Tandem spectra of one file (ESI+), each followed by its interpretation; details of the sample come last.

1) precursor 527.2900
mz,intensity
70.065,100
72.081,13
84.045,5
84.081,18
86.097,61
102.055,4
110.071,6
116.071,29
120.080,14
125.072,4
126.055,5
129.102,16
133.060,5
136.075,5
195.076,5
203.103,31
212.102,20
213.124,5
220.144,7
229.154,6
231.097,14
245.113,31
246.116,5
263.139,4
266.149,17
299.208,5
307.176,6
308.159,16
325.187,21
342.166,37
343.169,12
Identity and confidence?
By mass alone: 129.102 C6H13N2O+, 120.080 C8H10N+, 116.071 C5H10NO2+, 110.071 C5H8N3+, 86.097 C5H12N+, 84.081 C5H10N+, 72.081 C4H10N+, 70.065 C4H8N+. Possible markers: 86.097 (leucine or isoleucine immonium), 84.081 (lysine or pipecolate immonium), 70.065 (proline immonium). RT 2.0 min.

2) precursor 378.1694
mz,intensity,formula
56.050,4,C3H6N+
70.065,33,C4H8N+
72.081,14,C4H10N+
84.081,8,C5H10N+
86.096,84,C5H12N+
87.100,5,
88.039,6,C3H6NO2+
104.053,11,C4H10NS+
116.071,5,C5H10NO2+
120.081,4,C8H10N+
129.102,7,C6H13N2O+
133.032,8,C5H9O2S+
141.102,10,C7H13N2O+
150.058,20,C5H12NO2S+
155.118,8,C8H15N2O+
156.102,11,C8H14NO2+
183.113,14,C9H15N2O2+
200.139,27,C9H18N3O2+
201.123,100,C9H17N2O3+
202.126,5,
228.135,5,C10H18N3O3+
229.118,12,C10H17N2O4+
Identity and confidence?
Ion C15H28N3O6S+, likely [M+H]+ of C15H27N3O6S; structure open. Class: Polypeptides. RT 2.0 min.
Possible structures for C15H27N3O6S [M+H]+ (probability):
- Ile-Asp-Met, CCC(C)C(N)C(=O)NC(CC(=O)O)C(=O)NC(CCSC)C(=O)O 7%
- Leu-Asp-Met, CSCCC(NC(=O)C(CC(=O)O)NC(=O)C(N)CC(C)C)C(=O)O 4%
- none of these 89%

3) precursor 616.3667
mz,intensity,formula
72.081,9,C4H10N+
84.081,100,C5H10N+
86.096,6,C5H12N+
101.107,10,C5H13N2+
129.102,80,C6H13N2O+
132.102,6,C6H14NO2+
155.118,15,C8H15N2O+
159.076,5,C6H11N2O3+
183.149,11,C10H19N2O+
187.071,10,C7H11N2O4+
203.139,8,C9H19N2O3+
210.160,6,C11H20N3O+
258.108,5,C10H16N3O5+
271.213,4,C13H27N4O2+
286.138,4,
299.208,6,C14H27N4O3+
414.234,4,C18H32N5O6+
616.367,19,precursor
Identity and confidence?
Ion formula probably C27H50N7O9+. RT 2.0 min.

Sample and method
Sample origin: Homo sapiens
Mass spectrometer: Q Exactive
Study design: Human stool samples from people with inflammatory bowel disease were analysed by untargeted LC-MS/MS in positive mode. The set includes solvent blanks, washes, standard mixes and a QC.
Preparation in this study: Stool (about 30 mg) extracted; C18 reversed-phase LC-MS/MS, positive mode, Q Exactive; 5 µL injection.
Material: feces
Clinical group: inflammatory bowel disease
Method: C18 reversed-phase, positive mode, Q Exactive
Data set: SEED - Hyperbaric
